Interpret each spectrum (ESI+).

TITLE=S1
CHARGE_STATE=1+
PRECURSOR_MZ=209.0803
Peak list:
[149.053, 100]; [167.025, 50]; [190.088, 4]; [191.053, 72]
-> Best ion formula, uncertain: C11H13O4+. A better scan would help confirm this. Some main peaks are unassigned, so the spectrum may be mixed. RT 13.6 min.

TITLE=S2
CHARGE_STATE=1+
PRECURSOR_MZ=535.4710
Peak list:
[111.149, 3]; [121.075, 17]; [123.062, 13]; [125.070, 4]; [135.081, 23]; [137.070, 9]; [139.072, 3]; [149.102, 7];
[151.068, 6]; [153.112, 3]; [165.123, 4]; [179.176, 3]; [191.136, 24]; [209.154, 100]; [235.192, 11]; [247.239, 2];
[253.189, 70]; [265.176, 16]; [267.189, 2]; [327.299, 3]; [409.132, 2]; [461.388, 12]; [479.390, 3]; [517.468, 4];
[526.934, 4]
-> The ion is C34H63O4+. A better scan would help confirm this. RT 13.7 min.

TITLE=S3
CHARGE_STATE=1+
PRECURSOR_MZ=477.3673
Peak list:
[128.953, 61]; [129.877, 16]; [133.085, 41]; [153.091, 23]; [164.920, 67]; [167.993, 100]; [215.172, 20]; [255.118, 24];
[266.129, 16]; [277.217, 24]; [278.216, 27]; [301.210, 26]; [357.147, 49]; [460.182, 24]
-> Best ion formula, uncertain: C28H49N2O4+. A better scan would help confirm this. RT 13.7 min.

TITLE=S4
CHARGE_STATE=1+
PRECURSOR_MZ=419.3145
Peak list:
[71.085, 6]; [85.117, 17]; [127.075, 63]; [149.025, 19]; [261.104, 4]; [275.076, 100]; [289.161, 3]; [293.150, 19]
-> The ion is C26H43O4+. A better scan would help confirm this. Some main peaks are unassigned, so the spectrum may be mixed. RT 13.8 min.

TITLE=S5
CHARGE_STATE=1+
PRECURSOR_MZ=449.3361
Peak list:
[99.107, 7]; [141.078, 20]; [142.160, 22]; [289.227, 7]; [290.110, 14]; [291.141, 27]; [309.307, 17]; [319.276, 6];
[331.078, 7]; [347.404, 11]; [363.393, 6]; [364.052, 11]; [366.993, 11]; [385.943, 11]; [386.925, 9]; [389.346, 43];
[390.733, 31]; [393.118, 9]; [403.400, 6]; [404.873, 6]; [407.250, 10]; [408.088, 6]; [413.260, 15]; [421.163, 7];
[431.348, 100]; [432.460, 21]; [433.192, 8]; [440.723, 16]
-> Best ion formula, uncertain: C26H45N2O4+. A better scan would help confirm this. Some main peaks are unassigned, so the spectrum may be mixed. RT 13.9 min.

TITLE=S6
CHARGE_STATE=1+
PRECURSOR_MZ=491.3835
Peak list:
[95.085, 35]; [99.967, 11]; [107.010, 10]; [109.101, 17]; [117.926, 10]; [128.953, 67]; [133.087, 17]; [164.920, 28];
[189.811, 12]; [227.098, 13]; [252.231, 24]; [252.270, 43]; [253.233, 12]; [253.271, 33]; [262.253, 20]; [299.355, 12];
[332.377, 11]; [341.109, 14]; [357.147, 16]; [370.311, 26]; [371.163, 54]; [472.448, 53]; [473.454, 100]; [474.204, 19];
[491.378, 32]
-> Best ion formula, uncertain: C29H51N2O4+. A better scan would help confirm this. Some main peaks are unassigned, so the spectrum may be mixed. RT 14.1 min.

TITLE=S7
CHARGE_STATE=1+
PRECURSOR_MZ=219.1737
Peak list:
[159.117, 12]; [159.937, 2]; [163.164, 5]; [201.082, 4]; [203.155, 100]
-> Best ion formula, uncertain: C15H23O+. A better scan would help confirm this. Some main peaks are unassigned, so the spectrum may be mixed. RT 14.1 min.

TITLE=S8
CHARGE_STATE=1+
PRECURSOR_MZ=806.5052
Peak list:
[241.135, 8]; [370.169, 48]; [588.353, 100] "C37H47N3NaO2+"; [589.342, 4]
-> C48H69N3NaO6+; most likely C48H69N3O6 as [M+Na]+. No structure assigned. Likely class: Benzene and substituted derivatives. A better scan would help confirm this. Estimated probability 0.75. RT 14.1 min.
Candidates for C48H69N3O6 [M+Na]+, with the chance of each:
  Irganox 3114, CC(C)(C)c1cc(Cn2c(=O)n(Cc3cc(C(C)(C)C)c(O)c(C(C)(C)C)c3)c(=O)n(Cc3cc(C(C)(C)C)c(O)c(C(C)(C)C)c3)c2=O)cc(C(C)(C)C)c1O 0.30
  none of these 0.70

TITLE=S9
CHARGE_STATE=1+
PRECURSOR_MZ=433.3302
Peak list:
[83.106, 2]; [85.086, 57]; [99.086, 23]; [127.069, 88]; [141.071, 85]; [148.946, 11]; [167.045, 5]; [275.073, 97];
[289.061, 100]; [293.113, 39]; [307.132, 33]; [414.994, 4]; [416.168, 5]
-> Best ion formula, uncertain: C27H45O4+. A better scan would help confirm this. Some main peaks are unassigned, so the spectrum may be mixed. RT 14.2 min.

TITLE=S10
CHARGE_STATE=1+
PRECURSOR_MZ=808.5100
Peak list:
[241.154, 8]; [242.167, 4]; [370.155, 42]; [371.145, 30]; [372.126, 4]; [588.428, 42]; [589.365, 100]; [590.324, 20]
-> Best ion formula, uncertain: C48H69N3NaO6+. What was isolated is the M+2 isotope of that ion. Estimated probability 0.55. RT 14.2 min.

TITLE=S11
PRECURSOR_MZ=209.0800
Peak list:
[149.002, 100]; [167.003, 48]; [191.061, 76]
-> Best ion formula, uncertain: C11H13O4+. A better scan would help confirm this. Some main peaks are unassigned, so the spectrum may be mixed. RT 14.2 min.

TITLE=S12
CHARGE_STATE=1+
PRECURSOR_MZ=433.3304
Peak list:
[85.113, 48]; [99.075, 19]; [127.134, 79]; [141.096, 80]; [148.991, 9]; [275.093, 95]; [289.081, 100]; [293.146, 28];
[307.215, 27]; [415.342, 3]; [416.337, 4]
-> Best ion formula, uncertain: C27H45O4+. A better scan would help confirm this. Some main peaks are unassigned, so the spectrum may be mixed. RT 14.4 min.

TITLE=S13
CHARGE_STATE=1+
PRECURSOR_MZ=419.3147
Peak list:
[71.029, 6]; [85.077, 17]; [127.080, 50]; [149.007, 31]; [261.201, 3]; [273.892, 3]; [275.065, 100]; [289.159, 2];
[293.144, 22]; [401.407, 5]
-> The ion is C26H43O4+. A better scan would help confirm this. Some main peaks are unassigned, so the spectrum may be mixed. RT 14.4 min.

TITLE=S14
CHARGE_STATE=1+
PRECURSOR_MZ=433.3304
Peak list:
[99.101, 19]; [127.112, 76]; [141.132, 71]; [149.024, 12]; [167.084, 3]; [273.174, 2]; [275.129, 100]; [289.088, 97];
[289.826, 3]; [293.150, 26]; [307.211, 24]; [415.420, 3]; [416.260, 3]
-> Best ion formula, uncertain: C27H45O4+. A better scan would help confirm this. Some main peaks are unassigned, so the spectrum may be mixed. RT 14.5 min.

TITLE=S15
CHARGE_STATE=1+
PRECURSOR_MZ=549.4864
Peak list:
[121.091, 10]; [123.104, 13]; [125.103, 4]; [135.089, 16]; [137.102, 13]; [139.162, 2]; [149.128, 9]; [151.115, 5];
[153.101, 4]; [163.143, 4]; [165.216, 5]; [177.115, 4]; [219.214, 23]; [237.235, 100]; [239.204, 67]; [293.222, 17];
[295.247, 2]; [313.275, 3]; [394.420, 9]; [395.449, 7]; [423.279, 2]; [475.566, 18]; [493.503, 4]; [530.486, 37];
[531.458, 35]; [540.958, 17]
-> The ion is C35H65O4+. A better scan would help confirm this. RT 14.7 min.

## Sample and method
Species: Homo sapiens
Mass spectrometer: LTQ Velos ETD
Material: blood plasma
Clinical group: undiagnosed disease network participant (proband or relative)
Method: LC-MS/MS lipidomics, positive mode
Data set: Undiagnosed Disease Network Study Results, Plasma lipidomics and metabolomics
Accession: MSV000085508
